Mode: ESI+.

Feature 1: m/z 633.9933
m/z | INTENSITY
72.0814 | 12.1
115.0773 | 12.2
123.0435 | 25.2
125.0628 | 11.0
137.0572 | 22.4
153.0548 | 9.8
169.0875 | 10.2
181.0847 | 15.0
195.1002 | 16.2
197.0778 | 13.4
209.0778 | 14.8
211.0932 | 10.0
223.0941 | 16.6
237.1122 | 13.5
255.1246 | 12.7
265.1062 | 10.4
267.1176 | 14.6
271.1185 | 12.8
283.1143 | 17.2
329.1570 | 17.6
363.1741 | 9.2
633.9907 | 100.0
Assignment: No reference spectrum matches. No confident formula. Fragments with one fitting formula: 115.0773 C6H11O2+, 72.0814 C4H10N+. Retention 315 s.

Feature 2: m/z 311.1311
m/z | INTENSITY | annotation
91.0554 | 8.2 | C7H7+ benzyl/tropylium
105.0708 | 15.8 | C8H9+
107.0501 | 13.2 | C7H7O+
121.0287 | 11.1 | C7H5O2+
123.0817 | 3.7 | 
131.0885 | 6.6 | 
135.0806 | 3.1 | 
155.0875 | 5.5 | C12H11+
163.0392 | 13.7 | C9H7O3+ (piece *c1c(O)c2ccccc2oc1=O)
173.0248 | 10.9 | 
175.0398 | 100.0 | C10H7O3+
176.0433 | 10.4 | 
183.0808 | 7.0 | C13H11O+
184.0854 | 3.4 | 
189.0551 | 27.7 | C11H9O3+
191.0332 | 3.3 | 
215.0715 | 5.1 | C13H11O3+
223.0761 | 4.5 | C15H11O2+
251.0711 | 55.0 | C16H11O3+ (piece *C(c1ccccc1)c1c(O)c2ccccc2oc1=O)
252.0750 | 10.7 | 
293.1187 | 6.1 | C19H17O3+
Assignment: Likely S,R-Warfarin alcohol, CC(O)CC(c1ccccc1)c1c(O)c2ccccc2oc1=O (C19H18O4, [M+H]+). Class: Coumarins and derivatives. Retention 334 s.
Structure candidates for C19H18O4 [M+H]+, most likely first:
0.81 S,R-Warfarin alcohol, CC(O)CC(c1ccccc1)c1c(O)c2ccccc2oc1=O
0.19 none of these

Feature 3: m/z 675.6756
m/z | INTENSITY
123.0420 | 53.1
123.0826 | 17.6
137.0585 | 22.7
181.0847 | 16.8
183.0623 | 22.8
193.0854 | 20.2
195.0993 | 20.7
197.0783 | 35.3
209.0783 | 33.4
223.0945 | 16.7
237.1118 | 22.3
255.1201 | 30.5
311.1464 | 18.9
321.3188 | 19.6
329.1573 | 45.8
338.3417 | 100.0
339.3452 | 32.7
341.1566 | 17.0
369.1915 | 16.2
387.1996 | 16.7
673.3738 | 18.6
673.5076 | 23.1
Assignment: Ion formula probably C44H87N2O2+. Another ion of the same compound would help confirm this. Some main peaks are unassigned, so the spectrum may be mixed. Retention 580 s.

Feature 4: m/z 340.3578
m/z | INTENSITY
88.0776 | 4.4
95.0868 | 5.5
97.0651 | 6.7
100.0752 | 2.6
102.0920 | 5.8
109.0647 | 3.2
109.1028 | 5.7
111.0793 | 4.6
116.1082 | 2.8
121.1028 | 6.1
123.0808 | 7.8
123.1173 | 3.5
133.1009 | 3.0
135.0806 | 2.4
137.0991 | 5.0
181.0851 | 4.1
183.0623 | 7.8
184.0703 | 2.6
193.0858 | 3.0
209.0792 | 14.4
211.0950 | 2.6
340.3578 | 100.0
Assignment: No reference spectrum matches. No confident formula. Fragments with one fitting formula: 123.1173 C9H15+, 121.1028 C9H13+, 109.1028 C8H13+, 95.0868 C7H11+. Retention 613 s.

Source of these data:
Source given for the study: Homo sapiens
MS platform: maXis
Preparation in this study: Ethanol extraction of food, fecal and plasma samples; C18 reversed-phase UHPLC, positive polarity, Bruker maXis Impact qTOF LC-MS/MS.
Extract: ethanol
Method: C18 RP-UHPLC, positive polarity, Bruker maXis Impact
Study: CIAO C18-LC-MS/MS Positive Polarity
Tags: fecal, plasma, food
